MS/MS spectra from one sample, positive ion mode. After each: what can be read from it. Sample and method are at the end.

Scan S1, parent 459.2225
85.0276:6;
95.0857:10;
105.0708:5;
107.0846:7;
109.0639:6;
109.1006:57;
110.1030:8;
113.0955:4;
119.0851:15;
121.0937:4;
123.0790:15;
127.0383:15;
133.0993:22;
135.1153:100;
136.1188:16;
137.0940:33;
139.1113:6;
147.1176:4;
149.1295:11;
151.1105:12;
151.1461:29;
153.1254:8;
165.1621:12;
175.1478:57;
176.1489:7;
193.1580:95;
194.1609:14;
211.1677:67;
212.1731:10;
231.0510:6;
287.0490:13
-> [M+H]+ of C22H34O10; a weak lead is CC1=CC(=O)CC(C)(C)C1CCC(C)OC1OC(COC(=O)CC(=O)O)C(O)C(O)C1O or something close to it. Likely class: Fatty Acyls. RT = 258 s.
Structure candidates for C22H34O10 [M+H]+, most likely first: CC1=CC(=O)CC(C)(C)C1CCC(C)OC1OC(COC(=O)CC(=O)O)C(O)C(O)C1O (0.68); other (0.32)

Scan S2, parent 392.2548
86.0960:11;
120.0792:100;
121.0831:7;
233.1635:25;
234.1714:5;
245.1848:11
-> Assigned ions: 233.1635 C14H21N2O+, 120.0792 C8H10N+. [M+H]+ of C21H33N3O4; a weak lead is Phe-Leu-Leu, CC(C)CC(NC(=O)C(CC(C)C)NC(=O)C(N)Cc1ccccc1)C(=O)O or something close to it. Likely class: Polypeptides. RT = 258 s.
Structure candidates for C21H33N3O4 [M+H]+, most likely first: Phe-Leu-Leu, CC(C)CC(NC(=O)C(CC(C)C)NC(=O)C(N)Cc1ccccc1)C(=O)O (0.34); Phe-Leu-Ile, CCC(C)C(NC(=O)C(CC(C)C)NC(=O)C(N)Cc1ccccc1)C(=O)O (0.14); Phe-Ile-Leu, CCC(C)C(NC(=O)C(N)Cc1ccccc1)C(=O)NC(CC(C)C)C(=O)O (0.08); Phe-Ile-Ile, CCC(C)C(NC(=O)C(NC(=O)C(N)Cc1ccccc1)C(C)CC)C(=O)O (0.05); other (0.39)

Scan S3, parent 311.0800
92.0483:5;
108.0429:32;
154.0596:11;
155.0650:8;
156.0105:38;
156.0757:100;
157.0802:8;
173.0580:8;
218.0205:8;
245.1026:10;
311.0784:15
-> [M+H]+ of C12H14N4O4S, probably Sulfadimethoxine, COc1cc(NS(=O)(=O)c2ccc(N)cc2)nc(OC)n1. Likely class: Benzene and substituted derivatives. RT = 261 s.
Structure candidates for C12H14N4O4S [M+H]+, most likely first: Sulfadimethoxine, COc1cc(NS(=O)(=O)c2ccc(N)cc2)nc(OC)n1 (0.79); sulphamoprine, COc1cc(OC)nc(NS(=O)(=O)c2ccc(N)cc2)n1 (0.09); Sulfadoxine, COc1ncnc(NS(=O)(=O)c2ccc(N)cc2)c1OC (0.05); other (0.07)

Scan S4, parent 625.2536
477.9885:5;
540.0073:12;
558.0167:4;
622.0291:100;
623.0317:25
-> Ion formula probably C36H37N2O8+. Much of the strong signal is not assigned to this ion. RT = 287 s

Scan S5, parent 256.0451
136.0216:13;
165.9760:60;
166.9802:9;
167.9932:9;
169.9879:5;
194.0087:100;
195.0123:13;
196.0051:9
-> Peaks explained: 194.0087 C9H8NS2+, 165.9760 C7H4NS2+, 136.0216 C7H6NS+. [M+H]+ of C11H13NO2S2, probably 2-[2-(1,3-benzothiazol-2-ylsulfanyl)ethoxy]ethanol, OCCOCCSc1nc2ccccc2s1. Likely class: Benzothiazoles. RT = 300 s.
Structure candidates for C11H13NO2S2 [M+H]+, most likely first: 2-[2-(1,3-benzothiazol-2-ylsulfanyl)ethoxy]ethanol, OCCOCCSc1nc2ccccc2s1 (0.78); other (0.22)

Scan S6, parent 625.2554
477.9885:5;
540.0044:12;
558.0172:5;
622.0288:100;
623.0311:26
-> Ion formula probably C36H37N2O8+. Much of the strong signal is not assigned to this ion. RT = 324 s

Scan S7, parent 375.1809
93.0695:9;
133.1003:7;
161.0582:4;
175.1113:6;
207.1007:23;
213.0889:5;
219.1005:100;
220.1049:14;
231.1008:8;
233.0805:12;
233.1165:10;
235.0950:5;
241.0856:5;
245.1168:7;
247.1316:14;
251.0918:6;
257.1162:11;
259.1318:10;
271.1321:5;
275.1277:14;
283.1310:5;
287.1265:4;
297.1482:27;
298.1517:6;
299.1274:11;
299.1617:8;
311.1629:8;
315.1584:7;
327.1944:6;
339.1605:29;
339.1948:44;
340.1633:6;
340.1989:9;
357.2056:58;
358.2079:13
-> Peaks explained: 297.1482 C19H21O3+, 219.1005 C13H15O3+, 207.1007 C12H15O3+. Ion formula probably C21H27O6+. RT = 359 s.
Structure candidates for C21H26O6 [M+H]+, most likely first: COc1cc(CC2COC(c3ccc(OC)c(OC)c3)C2CO)ccc1O (0.18); COc1ccc(C2Oc3c(OC)cc(C(O)C(C)O)cc3C2C)cc1OC (0.04); COc1cc(C2OCC(C(O)c3ccc(OC)c(OC)c3)C2C)ccc1O (0.03); other (0.75)

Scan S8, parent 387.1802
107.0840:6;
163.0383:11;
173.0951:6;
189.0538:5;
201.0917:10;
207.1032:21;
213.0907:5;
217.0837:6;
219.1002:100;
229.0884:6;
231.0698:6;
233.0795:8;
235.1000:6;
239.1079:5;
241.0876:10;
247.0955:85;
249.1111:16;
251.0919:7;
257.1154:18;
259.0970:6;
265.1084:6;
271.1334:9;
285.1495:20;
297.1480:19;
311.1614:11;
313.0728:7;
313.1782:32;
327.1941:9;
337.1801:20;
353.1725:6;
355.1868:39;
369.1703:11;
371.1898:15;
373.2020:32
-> Fragments: 313.1782 C20H25O3+, 247.0955 C14H15O4+, 219.1002 C13H15O3+. Ion formula probably C22H27O6+. RT = 365 s

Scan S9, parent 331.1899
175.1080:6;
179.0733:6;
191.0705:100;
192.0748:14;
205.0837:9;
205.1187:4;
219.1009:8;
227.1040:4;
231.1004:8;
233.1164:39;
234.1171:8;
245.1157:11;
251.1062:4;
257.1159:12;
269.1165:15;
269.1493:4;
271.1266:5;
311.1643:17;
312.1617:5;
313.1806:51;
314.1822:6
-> Ion C20H27O4+, likely [M+H]+ of C20H26O4; structure open. RT = 368 s.
Structure candidates for C20H26O4 [M+H]+, most likely first: Cannabidivarinic acid, C=C(C)C1CCC(C)=CC1c1c(O)cc(CCC)c(C(=O)O)c1O (0.08); CCCc1cc2c(c(O)c1C(=O)O)C1C=C(C)CCC1C(C)(C)O2 (0.05); Cannabichromevarinic acid, CCCc1cc2c(c(O)c1C(=O)O)C=CC(C)(CCC=C(C)C)O2 (0.04); CCCc1cc(O)c2c(c1C(=O)O)OC(C)(C)C1CC=C(C)CC21 (0.04); other (0.79)

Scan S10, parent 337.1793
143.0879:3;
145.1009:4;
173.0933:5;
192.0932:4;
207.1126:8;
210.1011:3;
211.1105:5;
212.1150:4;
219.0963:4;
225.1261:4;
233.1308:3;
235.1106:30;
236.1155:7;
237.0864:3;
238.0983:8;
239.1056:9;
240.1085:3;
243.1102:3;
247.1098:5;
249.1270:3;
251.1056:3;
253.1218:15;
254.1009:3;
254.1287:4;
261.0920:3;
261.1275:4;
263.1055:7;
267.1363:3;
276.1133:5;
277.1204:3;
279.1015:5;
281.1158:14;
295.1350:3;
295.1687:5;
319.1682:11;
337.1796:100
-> Main product ions: 281.1158 C18H17O3+, 253.1218 C17H17O2+, 235.1106 C17H15O+. Ion formula probably C22H25O3+. RT = 408 s

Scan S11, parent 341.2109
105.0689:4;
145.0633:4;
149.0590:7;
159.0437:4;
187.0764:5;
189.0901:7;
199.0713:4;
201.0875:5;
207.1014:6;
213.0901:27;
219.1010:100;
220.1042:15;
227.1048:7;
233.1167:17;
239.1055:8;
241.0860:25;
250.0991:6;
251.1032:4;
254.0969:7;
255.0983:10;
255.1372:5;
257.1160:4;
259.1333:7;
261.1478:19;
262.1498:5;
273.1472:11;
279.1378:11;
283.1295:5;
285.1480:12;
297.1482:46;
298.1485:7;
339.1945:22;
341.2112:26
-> [M+H-H2O]+ of C22H30O4; best candidate, uncertain: Cannabidiolic acid, C=C(C)C1CCC(C)=CC1c1c(O)cc(CCCCC)c(C(=O)O)c1O. RT = 413 s.
Structure candidates for C22H30O4 [M+H-H2O]+, most likely first: Cannabidiolic acid, C=C(C)C1CCC(C)=CC1c1c(O)cc(CCCCC)c(C(=O)O)c1O (0.50); delta(9)-Tetrahydrocannabinolic acid, CCCCCc1cc2c(c(O)c1C(=O)O)C1C=C(C)CCC1C(C)(C)O2 (0.22); other (0.28)

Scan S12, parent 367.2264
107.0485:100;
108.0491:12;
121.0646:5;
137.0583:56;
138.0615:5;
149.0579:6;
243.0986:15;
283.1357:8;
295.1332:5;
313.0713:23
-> Fragment formulas: 137.0583 C8H9O2+, 107.0485 C7H7O+. Ion formula probably C24H31O3+. RT = 418 s.
Structure candidates for C24H30O3 [M+H]+, most likely first: CC(C)=CCCC(C)=CCc1c(O)cc(O)cc1CCc1ccc(O)cc1 (0.08); CC(C)=CCCC(C)=CCc1c(O)cc(CCc2ccc(O)cc2)cc1O (0.04); other (0.88)

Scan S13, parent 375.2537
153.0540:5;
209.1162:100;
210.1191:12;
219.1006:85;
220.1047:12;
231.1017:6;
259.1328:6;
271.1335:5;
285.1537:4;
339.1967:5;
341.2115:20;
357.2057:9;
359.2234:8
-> Main product ions: 219.1006 C13H15O3+, 209.1162 C12H17O3+. Ion C23H35O4+, likely [M+H]+ of C23H34O4; structure open. RT = 467 s.
Structure candidates for C23H34O4 [M+H]+, most likely first: CCCCCc1cc(O)c(CC=C(C)CCC=C(C)CC)c(O)c1C(=O)O (0.23); CCCCCc1cc(O)c(CC(C)=C(C)CCC=C(C)C)c(O)c1C(=O)O (0.06); CCCCCc1cc(O)c(CC=C(C)CCC=C(C)C)c(O)c1OC(C)=O (0.05); CCCCCc1c(CC=C(C)CCC=C(C)C)c(O)cc(O)c1OC(C)=O (0.05); other (0.61)

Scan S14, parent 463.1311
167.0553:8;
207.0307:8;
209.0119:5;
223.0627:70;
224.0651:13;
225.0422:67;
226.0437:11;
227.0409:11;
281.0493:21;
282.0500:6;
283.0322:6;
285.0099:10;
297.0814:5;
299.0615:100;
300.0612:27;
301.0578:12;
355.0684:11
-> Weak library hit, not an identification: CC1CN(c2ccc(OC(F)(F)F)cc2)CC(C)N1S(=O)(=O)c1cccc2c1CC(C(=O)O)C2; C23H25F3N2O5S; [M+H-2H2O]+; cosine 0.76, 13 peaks. No confident formula. RT = 496 s

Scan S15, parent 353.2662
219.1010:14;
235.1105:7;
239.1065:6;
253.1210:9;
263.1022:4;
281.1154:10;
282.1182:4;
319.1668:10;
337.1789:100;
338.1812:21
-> Ion formula C19H38NaO4+; adduct and structure open. This ion alone may not settle the call. Much of the strong signal is not assigned to this ion. RT = 506 s

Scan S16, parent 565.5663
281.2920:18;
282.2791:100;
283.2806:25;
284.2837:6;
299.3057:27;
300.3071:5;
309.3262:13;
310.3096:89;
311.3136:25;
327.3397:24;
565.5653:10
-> [M+H]+ of C36H72N2O2; a weak lead is N-[2-(hexadecanoylamino)ethyl]octadecanamide, CCCCCCCCCCCCCCCCCC(=O)NCCNC(=O)CCCCCCCCCCCCCCC or something close to it. Likely class: Fatty Acyls. RT = 549 s.
Structure candidates for C36H72N2O2 [M+H]+, most likely first: N-[2-(hexadecanoylamino)ethyl]octadecanamide, CCCCCCCCCCCCCCCCCC(=O)NCCNC(=O)CCCCCCCCCCCCCCC (0.43); other (0.57)

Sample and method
Source given for the study: food metagenome
Acquired on: maXis
Study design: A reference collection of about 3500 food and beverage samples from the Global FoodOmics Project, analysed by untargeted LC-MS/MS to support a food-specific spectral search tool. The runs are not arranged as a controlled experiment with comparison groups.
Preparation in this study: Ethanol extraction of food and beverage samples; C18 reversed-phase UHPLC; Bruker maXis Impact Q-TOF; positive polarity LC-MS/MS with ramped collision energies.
Extract: ethanol
Material: food and beverage
Method: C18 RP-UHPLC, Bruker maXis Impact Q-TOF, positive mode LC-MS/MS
Dataset: Global Foodomics dataset 3500
Repository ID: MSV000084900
